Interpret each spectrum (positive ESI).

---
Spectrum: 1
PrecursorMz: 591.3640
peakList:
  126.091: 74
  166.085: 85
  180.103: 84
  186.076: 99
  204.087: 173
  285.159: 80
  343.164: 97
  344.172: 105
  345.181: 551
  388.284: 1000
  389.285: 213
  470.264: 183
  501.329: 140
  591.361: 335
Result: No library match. No confident formula. Mass differences fit C8H13NO5 to 388.284. Low-mass fragments fit 126.091 C7H12NO+. Observed at 3.0 min.

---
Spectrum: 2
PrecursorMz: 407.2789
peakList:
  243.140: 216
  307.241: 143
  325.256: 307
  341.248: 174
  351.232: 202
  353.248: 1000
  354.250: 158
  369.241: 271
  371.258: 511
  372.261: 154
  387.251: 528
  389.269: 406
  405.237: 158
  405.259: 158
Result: [M+H]+ of C24H38O5; best candidate, uncertain: 3-alpha-7-beta-12-keto, CC(CCC(=O)O)C1CCC2C3C(O)CC4CC(O)CCC4(C)C3CC(=O)C12C. Observed at 3.0 min.

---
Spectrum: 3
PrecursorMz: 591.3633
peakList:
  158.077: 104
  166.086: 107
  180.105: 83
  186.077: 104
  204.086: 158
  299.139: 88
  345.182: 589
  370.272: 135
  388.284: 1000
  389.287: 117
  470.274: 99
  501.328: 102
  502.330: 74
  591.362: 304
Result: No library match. No confident formula. Mass differences fit C8H13NO5 to 388.284. Observed at 3.0 min.

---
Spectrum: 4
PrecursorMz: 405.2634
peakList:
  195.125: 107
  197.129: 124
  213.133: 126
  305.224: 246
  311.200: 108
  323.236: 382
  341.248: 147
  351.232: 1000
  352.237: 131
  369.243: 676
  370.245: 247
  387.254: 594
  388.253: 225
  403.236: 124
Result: The ion is C24H37O5+. This scan alone may not settle the call. Observed at 3.1 min.

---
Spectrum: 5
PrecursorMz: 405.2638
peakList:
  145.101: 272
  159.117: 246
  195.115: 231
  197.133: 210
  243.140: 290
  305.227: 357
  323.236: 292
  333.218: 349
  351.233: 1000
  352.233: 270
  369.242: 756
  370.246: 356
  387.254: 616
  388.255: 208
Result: C24H37O5+; most likely C24H36O5 as [M+H]+. No structure assigned. Observed at 3.1 min.

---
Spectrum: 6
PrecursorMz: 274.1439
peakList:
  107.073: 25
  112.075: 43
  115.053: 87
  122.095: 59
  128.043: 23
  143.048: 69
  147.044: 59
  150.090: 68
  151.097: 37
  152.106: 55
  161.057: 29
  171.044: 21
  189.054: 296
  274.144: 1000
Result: C16H20NO3+; most likely C16H19NO3 as [M+H]+. No structure assigned. Observed at 3.1 min.

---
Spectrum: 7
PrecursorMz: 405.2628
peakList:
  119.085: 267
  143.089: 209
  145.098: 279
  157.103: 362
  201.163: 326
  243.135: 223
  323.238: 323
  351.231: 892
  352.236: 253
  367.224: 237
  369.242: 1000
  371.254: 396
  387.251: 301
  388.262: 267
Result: The ion is C24H37O5+. Observed at 3.1 min.

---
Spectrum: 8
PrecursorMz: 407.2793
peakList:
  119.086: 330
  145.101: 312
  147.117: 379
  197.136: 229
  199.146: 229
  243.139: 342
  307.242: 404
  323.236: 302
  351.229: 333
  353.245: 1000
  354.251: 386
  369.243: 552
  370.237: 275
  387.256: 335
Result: C24H39O5+; most likely C24H38O5 as [M+H]+. No structure assigned. Observed at 3.2 min.

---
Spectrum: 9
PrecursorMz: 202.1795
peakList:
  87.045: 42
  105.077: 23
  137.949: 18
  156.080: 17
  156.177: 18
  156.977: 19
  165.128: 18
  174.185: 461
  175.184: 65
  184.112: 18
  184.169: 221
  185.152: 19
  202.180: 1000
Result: C11H24NO2+; most likely C11H23NO2 as [M+H]+. No structure assigned. This scan alone may not settle the call. Observed at 3.2 min.

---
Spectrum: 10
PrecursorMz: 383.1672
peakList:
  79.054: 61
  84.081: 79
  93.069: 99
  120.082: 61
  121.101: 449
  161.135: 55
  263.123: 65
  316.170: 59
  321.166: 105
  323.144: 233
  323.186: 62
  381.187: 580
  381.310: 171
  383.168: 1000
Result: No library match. No confident formula. Low-mass fragments fit 121.101 C9H13+, 84.081 C5H10N+, 79.054 C6H7+. Observed at 3.2 min.

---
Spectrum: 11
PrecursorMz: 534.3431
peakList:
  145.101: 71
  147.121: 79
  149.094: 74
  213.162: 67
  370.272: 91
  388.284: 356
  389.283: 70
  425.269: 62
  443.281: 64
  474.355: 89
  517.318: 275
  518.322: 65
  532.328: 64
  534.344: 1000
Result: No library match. No confident formula. Mass differences fit C6H10O4 to 388.284. Low-mass fragments fit 145.101 C11H13+. Observed at 3.2 min.

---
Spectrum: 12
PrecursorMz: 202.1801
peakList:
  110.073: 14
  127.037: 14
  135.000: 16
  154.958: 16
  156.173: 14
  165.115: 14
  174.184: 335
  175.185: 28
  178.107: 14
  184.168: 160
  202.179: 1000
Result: The ion is C11H24NO2+. This scan alone may not settle the call. Observed at 3.3 min.

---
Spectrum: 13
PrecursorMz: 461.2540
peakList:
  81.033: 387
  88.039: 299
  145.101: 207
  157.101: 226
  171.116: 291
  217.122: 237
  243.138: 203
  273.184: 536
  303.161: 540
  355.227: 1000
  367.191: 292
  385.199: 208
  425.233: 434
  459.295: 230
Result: C26H37O7+; most likely C26H36O7 as [M+H]+. No structure assigned. Observed at 3.3 min.

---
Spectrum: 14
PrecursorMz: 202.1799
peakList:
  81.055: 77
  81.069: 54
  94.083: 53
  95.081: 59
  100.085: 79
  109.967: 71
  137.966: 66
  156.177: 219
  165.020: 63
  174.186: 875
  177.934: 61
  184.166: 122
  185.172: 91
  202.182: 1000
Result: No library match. No confident formula. Observed at 3.3 min.

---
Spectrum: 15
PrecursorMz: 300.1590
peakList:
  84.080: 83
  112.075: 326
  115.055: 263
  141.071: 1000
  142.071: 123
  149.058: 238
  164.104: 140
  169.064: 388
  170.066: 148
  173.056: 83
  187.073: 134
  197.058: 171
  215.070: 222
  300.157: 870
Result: The ion is C18H22NO3+. This scan alone may not settle the call. Observed at 3.3 min.

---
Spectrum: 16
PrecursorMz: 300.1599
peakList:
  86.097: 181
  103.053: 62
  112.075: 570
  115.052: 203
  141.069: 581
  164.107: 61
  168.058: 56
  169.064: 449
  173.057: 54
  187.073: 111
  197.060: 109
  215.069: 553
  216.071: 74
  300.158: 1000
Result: [M+H]+ of C18H21NO3; best candidate, uncertain: O=C(C=CC=CC=Cc1ccc(O)c(O)c1)N1CCCCC1. Observed at 3.3 min.
Possible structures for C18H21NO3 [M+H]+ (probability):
  O=C(C=CC=CC=Cc1ccc(O)c(O)c1)N1CCCCC1: 64%
  not listed: 36%

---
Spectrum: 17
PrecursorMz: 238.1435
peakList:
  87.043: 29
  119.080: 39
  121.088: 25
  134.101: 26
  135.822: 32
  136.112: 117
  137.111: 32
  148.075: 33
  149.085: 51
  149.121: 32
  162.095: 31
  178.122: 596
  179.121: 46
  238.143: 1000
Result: C13H20NO3+; most likely C13H19NO3 as [M+H]+. No structure assigned. This scan alone may not settle the call. Observed at 3.3 min.

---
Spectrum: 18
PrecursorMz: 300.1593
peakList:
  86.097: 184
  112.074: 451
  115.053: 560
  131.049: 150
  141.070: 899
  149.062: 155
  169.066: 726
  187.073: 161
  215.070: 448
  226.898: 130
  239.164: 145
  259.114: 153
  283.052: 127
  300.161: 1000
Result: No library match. No confident formula. Low-mass fragments fit 141.070 C11H9+, 115.053 C9H7+. Observed at 3.4 min.

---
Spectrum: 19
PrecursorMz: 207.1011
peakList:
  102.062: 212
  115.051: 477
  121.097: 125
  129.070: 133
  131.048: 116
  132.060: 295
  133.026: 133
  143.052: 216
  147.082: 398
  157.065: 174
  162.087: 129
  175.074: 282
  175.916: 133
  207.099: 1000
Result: Best ion formula, uncertain: C12H15O3+. Observed at 3.4 min.

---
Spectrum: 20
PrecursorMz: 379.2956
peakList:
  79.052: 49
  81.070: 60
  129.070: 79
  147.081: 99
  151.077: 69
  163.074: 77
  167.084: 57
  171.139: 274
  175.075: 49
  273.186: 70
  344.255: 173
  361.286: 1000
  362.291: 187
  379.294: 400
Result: Best ion formula, uncertain: C22H39N2O3+. This scan alone may not settle the call. Observed at 3.5 min.

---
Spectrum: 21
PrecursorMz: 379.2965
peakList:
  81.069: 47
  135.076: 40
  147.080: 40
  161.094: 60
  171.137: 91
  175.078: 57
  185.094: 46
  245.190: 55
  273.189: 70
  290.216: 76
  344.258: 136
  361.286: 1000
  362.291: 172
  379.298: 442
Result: Best ion formula, uncertain: C22H39N2O3+. This scan alone may not settle the call. Observed at 3.5 min.

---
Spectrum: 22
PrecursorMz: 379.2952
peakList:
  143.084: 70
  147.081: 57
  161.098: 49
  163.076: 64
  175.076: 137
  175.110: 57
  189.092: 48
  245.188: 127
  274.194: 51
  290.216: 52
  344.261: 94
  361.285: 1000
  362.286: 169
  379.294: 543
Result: Best ion formula, uncertain: C22H39N2O3+. Observed at 3.5 min.

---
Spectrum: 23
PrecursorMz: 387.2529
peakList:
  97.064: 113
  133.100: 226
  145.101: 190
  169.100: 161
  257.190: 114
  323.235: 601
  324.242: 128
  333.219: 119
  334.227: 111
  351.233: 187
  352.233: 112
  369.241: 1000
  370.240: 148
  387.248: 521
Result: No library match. Formula candidates: C24H35O4+ (score 0.93, explains 52%). Mass differences fit H2O to 369.241, 3 H2O to 333.219, CH2O2 + H2O to 323.235. Low-mass fragments fit 133.100 C10H13+, 97.064 C6H9O+. Observed at 3.5 min.

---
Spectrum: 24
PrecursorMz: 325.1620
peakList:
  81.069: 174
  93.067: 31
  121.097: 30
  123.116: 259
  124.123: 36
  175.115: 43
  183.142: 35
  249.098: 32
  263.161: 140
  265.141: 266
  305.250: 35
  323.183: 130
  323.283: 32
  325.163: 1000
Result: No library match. No confident formula. Mass differences fit C2H4O2 to 265.141. Low-mass fragments fit 123.116 C9H15+, 81.069 C6H9+. Observed at 3.5 min.

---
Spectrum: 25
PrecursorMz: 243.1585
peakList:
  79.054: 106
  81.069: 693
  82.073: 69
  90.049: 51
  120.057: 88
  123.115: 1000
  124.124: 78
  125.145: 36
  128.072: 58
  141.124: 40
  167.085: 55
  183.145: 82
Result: The ion is C13H23O4+. This scan alone may not settle the call. Some main peaks are unassigned, so the spectrum may be mixed. Observed at 3.6 min.

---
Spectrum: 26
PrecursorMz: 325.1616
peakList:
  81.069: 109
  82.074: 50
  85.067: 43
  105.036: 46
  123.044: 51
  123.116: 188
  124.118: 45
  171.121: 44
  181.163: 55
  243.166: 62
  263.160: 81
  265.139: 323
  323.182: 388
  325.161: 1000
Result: Best ion formula, uncertain: C15H26NaO6+. Observed at 3.6 min.

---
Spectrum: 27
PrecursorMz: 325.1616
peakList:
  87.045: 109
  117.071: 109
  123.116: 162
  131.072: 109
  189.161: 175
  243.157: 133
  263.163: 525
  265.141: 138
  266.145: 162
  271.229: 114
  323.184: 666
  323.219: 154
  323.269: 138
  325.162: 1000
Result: Best ion formula, uncertain: C15H26NaO6+. This scan alone may not settle the call. Observed at 3.6 min.

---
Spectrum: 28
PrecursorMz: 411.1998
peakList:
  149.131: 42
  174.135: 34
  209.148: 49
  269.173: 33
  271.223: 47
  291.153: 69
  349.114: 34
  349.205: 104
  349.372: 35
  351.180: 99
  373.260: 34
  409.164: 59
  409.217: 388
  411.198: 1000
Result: The ion is C19H32NaO8+. This scan alone may not settle the call. Observed at 3.6 min.

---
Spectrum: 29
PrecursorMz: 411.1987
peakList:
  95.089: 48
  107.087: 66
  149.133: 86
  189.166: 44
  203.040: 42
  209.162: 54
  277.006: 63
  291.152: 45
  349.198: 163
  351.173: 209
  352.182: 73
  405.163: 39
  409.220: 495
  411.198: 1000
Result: Best ion formula, uncertain: C19H32NaO8+. Observed at 3.6 min.

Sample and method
Species: Homo sapiens
Acquired on: maXis
Treatment: diet with fewer than 10 types of plants
Method: maXis QTOF LC-MS
Project: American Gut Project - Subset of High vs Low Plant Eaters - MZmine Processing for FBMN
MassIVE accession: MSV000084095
